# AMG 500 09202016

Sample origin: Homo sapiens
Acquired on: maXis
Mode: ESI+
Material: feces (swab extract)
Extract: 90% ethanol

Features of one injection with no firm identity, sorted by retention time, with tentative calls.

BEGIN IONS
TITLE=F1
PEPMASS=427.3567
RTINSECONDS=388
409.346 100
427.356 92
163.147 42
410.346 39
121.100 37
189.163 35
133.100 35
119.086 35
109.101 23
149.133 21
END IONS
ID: Likely formula C29H46O2 ([M+H]+, ion C29H47O2+). Confidence 0.84.
Candidates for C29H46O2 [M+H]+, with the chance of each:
  CC1(C)CCC2(O)CCC3(C)C(=CCC4C5(C)CCC(=O)C(C)(C)C5CCC43C)C2C1, p=0.16
  CC1(O)CCC2(C)CC=C3C(C)(CCC4C3(C)CCC3C(C)(C)C(=O)CCC34C)C2C1, p=0.11
  CC1(C)CCC23CCC4(C)C(CCC5C6(C)CCC(=O)C(C)(C)C6CCC54C)C2C1O3, p=0.10
  C=C(C)C1CCC2(C)C1CCC1(C)C2CCC2C3(C)CCC(O)C(=C)C3C(O)CC21C, p=0.06
  CC1C(=O)CCC2(C)C1CCC1(C)C2CCC2C3C4OCC3(CCC4(C)C)CCC21C, p=0.03
  not listed, p=0.54
Peaks:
  427.356 = C29H47O2+ (precursor)
  409.346 = C29H45O+
  189.163 = C14H21+
  163.147 = C12H19+
  149.133 = C11H17+
  133.100 = C10H13+
  121.100 = C9H13+
  119.086 = C9H11+
  109.101 = C8H13+

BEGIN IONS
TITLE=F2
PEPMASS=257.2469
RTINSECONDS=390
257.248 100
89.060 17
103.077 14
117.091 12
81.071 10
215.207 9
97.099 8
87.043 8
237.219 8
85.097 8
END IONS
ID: Likely formula C16H32O2 ([M+H]+, ion C16H33O2+).

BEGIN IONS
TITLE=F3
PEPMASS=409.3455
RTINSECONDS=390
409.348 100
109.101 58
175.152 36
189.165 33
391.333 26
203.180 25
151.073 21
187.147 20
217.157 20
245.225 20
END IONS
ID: Fragments with one fitting formula: 109.101 C8H13+.
